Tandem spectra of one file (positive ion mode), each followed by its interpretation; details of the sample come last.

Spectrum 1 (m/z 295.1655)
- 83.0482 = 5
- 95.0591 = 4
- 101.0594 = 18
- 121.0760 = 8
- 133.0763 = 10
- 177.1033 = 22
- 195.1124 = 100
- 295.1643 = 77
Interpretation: Main product ions: 195.1124 C10H15N2O2+, 101.0594 C5H9O2+. Best ion formula, uncertain: C15H23N2O4+. (p = 0.61). Eluted at 142 s.

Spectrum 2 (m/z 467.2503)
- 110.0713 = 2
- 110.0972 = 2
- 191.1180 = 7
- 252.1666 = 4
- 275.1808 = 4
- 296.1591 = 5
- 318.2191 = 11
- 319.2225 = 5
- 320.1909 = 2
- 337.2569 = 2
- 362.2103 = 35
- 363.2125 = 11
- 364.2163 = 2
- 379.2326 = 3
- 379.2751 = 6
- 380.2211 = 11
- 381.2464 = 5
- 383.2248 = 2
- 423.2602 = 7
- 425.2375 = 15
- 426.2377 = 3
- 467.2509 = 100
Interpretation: Mass differences fit C2H2O to 425.2375, CO2 to 423.2602. Assigned ions: 425.2375 C20H33N4O6+, 296.1591 C14H22N3O4+, 191.1180 C11H15N2O+. Best ion formula, uncertain: C22H35N4O7+. Eluted at 154 s.

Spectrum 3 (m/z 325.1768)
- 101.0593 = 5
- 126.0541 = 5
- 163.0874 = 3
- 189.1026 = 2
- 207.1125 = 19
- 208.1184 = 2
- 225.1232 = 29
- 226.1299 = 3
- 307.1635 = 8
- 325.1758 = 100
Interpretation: Best ion formula, uncertain: C16H25N2O5+. This scan alone may not settle the call. (p = 0.71). Eluted at 166 s.
Chance of each structure for C16H24N2O5 [M+H]+: Z-DAP(BOC)-OL, CC(C)(C)OC(=O)NCC(CO)NC(=O)OCc1ccccc1: 0.08 | CC(C)(C)OC(=O)NC(CO)CNC(=O)OCc1ccccc1: 0.05 | something else: 0.87

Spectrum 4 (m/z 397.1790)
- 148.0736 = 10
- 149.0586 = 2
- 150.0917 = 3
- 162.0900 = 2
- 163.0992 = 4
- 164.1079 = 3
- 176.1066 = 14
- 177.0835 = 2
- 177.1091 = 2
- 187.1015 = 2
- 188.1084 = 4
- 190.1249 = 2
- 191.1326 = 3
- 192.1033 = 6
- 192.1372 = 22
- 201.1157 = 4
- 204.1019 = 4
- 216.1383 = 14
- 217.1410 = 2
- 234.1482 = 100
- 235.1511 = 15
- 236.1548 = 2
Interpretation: Assigned ions: 234.1482 C14H20NO2+, 216.1383 C14H18NO+, 192.1372 C12H18NO+, 176.1066 C11H14NO+. Best ion formula, uncertain: C19H29N2O5S+. (p = 0.56). Eluted at 220 s.

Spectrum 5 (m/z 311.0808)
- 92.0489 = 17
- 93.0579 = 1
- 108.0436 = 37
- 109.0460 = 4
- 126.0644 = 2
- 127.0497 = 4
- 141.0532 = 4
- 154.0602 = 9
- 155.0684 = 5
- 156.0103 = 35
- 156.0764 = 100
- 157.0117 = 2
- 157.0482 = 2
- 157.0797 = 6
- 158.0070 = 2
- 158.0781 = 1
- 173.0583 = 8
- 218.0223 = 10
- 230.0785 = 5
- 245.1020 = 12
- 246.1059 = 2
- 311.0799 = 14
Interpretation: Fragment formulas: 156.0764 C6H10N3O2+, 156.0103 C6H6NO2S+, 108.0436 C6H6NO+. Likely Sulfadimethoxine, COc1cc(NS(=O)(=O)c2ccc(N)cc2)nc(OC)n1 (C12H14N4O4S, [M+H]+). Class: Benzene and substituted derivatives. (p = 0.79). Eluted at 235 s.
Chance of each structure for C12H14N4O4S [M+H]+: Sulfadimethoxine, COc1cc(NS(=O)(=O)c2ccc(N)cc2)nc(OC)n1: 0.79 | sulphamoprine, COc1cc(OC)nc(NS(=O)(=O)c2ccc(N)cc2)n1: 0.09 | Sulfadoxine, COc1ncnc(NS(=O)(=O)c2ccc(N)cc2)c1OC: 0.05 | something else: 0.07

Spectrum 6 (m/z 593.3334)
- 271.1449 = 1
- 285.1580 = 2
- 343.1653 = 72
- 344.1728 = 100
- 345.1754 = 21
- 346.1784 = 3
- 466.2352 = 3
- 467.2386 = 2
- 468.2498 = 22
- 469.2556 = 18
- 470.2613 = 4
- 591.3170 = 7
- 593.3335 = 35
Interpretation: Likely formula C33H44N4O6 ([M+H]+, ion C33H45N4O6+). Class: Tetrapyrroles and derivatives. (p = 0.73). Eluted at 248 s.
Chance of each structure for C33H44N4O6 [M+H]+: CCC1=C(C)C(Cc2[nH]c(C=C3N=C(CC4NC(=O)C(C)C4CC)C(C)=C3CCC(=O)O)c(CCC(=O)O)c2C)NC1=O (in silico): 0.16 | something else: 0.84

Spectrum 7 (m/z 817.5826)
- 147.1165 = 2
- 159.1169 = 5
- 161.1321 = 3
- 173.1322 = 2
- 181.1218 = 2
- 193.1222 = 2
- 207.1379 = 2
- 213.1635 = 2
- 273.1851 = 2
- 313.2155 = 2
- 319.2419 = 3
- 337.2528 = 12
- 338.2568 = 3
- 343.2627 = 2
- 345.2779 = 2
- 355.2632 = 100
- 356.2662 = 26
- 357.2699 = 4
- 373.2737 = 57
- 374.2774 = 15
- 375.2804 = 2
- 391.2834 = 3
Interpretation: Composition C48H81O10+; not identified further. Eluted at 288 s.

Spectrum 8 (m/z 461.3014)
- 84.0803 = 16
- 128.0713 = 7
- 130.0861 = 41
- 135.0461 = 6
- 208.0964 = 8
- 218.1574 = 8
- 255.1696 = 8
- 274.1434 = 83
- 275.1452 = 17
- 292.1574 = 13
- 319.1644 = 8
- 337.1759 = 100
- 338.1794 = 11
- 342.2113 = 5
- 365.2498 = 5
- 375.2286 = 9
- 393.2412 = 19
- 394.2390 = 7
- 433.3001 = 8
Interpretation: Assigned ions: 319.1644 C17H23N2O4+, 274.1434 C16H20NO3+, 255.1696 C13H23N2O3+, 208.0964 C11H14NO3+, 130.0861 C6H12NO2+, 84.0803 C5H10N+. Likely formula C26H40N2O5 ([M+H]+, ion C26H41N2O5+). Eluted at 299 s.

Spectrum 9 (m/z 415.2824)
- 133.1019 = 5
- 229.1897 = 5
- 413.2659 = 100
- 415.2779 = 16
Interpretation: Best ion formula, uncertain: C24H40NaO4+. Eluted at 339 s.

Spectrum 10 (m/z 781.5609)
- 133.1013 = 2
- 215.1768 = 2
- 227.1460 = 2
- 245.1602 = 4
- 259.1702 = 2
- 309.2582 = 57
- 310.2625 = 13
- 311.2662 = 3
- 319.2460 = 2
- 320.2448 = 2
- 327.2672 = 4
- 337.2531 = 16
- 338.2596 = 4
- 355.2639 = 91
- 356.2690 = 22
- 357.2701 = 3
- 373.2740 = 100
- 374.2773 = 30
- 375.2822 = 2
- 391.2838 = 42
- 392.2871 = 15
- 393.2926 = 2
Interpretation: Main product ions: 391.2838 C24H39O4+, 327.2672 C23H35O+. Composition C48H77O8+; not identified further. Eluted at 341 s.

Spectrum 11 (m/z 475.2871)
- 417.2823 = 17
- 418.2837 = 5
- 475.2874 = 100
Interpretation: Likely formula C22H44O9 ([M+Na]+, ion C22H44NaO9+). (p = 0.82). Eluted at 352 s.
Chance of each structure for C22H44O9 [M+Na]+: CCCCCCCCOCCOCCOCCOCCOCCOCCOCC(=O)O: 0.46 | something else: 0.54

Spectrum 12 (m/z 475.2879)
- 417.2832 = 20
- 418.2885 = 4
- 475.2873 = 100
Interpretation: Likely formula C22H44O9 ([M+Na]+, ion C22H44NaO9+). (p = 0.82). Eluted at 353 s.
Chance of each structure for C22H44O9 [M+Na]+: CCCCCCCCOCCOCCOCCOCCOCCOCCOCC(=O)O: 0.46 | something else: 0.54

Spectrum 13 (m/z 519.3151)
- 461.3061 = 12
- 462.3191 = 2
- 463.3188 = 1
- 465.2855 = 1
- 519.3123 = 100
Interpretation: Tentatively CCCCCCCCOCCOCCOCCOCCOCCOCCOCCOCC(=O)O (C24H48O10, [M+Na]+). Class: Carboxylic acids and derivatives. (p = 0.60). Eluted at 353 s.
Chance of each structure for C24H48O10 [M+Na]+: CCCCCCCCOCCOCCOCCOCCOCCOCCOCCOCC(=O)O: 0.60 | something else: 0.40

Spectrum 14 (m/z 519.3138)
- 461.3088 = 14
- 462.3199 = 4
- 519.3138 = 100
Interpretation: Best ion formula, uncertain: C24H48NaO10+. This scan alone may not settle the call. (p = 0.74). Eluted at 354 s.

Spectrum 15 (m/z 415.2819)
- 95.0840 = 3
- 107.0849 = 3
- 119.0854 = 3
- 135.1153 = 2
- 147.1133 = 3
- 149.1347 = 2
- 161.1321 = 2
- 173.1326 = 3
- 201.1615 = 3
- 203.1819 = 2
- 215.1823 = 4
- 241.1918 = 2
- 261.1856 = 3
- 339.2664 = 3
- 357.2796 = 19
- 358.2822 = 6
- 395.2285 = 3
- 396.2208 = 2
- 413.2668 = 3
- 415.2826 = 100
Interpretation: Fragments: 339.2664 C24H35O+, 173.1326 C13H17+, 161.1321 C12H17+, 119.0854 C9H11+, 107.0849 C8H11+. Composition C24H40NaO4+; not identified further. Possibly formed in the source. Eluted at 360 s.

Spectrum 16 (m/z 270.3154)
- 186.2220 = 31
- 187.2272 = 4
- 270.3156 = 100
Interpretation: Composition C18H40N+; not identified further. Class: Organonitrogen compounds. (p = 1.00). Eluted at 370 s.

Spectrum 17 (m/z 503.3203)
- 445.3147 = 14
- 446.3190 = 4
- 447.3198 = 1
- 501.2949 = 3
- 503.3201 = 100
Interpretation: Likely formula C24H48O9 ([M+Na]+, ion C24H48NaO9+). This scan alone may not settle the call. (p = 0.74). Eluted at 397 s.
Chance of each structure for C24H48O9 [M+Na]+: CCCCCCCCCCOCCOCCOCCOCCOCCOCCOCC(=O)O: 0.33 | something else: 0.67

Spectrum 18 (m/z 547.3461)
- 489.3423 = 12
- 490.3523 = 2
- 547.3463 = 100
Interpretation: Likely formula C26H52O10 ([M+Na]+, ion C26H52NaO10+). Eluted at 398 s.

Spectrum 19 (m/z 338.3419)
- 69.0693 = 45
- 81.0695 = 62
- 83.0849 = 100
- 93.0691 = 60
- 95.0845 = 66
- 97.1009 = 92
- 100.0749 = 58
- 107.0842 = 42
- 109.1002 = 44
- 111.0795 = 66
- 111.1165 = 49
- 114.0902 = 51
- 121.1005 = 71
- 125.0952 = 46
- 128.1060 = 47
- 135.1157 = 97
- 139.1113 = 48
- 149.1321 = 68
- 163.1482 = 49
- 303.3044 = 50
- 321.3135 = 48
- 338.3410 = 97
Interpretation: Mass differences fit NH3 to 321.3135, H2O + NH3 to 303.3044. Likely formula C22H43NO ([M+H]+, ion C22H44NO+). Class: Fatty Acyls. (p = 0.97). Eluted at 554 s.

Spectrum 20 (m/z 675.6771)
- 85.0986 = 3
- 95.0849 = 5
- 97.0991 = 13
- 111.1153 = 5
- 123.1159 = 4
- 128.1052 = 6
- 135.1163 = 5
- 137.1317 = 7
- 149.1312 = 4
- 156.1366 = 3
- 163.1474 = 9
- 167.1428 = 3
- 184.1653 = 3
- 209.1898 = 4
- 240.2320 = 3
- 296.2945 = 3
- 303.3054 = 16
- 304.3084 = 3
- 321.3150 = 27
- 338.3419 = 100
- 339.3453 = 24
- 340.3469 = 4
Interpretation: Fragments: 321.3150 C22H41O+, 163.1474 C12H19+, 137.1317 C10H17+, 95.0849 C7H11+. Composition C44H87N2O2+; not identified further. Eluted at 554 s.

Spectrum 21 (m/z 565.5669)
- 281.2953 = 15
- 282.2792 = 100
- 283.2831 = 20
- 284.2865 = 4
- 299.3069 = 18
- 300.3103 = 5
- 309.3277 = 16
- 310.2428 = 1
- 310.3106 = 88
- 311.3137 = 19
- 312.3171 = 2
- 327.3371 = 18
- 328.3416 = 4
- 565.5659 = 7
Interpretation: [M+H]+ of C36H72N2O2; probably N-[2-(hexadecanoylamino)ethyl]octadecanamide, CCCCCCCCCCCCCCCCCC(=O)NCCNC(=O)CCCCCCCCCCCCCCC or a near isomer. Eluted at 581 s.

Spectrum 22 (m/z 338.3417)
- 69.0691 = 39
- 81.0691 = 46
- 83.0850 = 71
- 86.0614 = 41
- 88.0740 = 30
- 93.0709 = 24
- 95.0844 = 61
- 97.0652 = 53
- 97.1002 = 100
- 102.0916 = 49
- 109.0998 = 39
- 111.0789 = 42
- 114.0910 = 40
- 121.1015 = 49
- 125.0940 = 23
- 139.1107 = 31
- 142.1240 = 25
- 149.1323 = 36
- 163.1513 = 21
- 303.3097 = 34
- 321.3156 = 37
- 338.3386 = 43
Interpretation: Assigned ions: 121.1015 C9H13+, 102.0916 C5H12NO+, 97.1002 C7H13+, 97.0652 C6H9O+, 95.0844 C7H11+, 83.0850 C6H11+. Tentatively the lipid FA 22:1 amide (C22H43NO, [M+H]+). (p = 0.52). Eluted at 586 s.

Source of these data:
Species: Mus musculus
MS platform: maXis
Study design: Mice expressing Cre in ChAT or TH neurons were given DREADD stimulation or control injections, and fecal pellets (before and after injection) and cecal content were profiled by metabolomics. The design compares activated versus control mice, across time and gut site.
Sample: latitude and longitude as deposited: 34.15 N, 118.14 W; method: C18 UHPLC maXis positive; genotype: TH-Cre; extract: 50% methanol; material: fecal pellet; time: post-injection day 5; treatment: DREADD stimulation
Dataset: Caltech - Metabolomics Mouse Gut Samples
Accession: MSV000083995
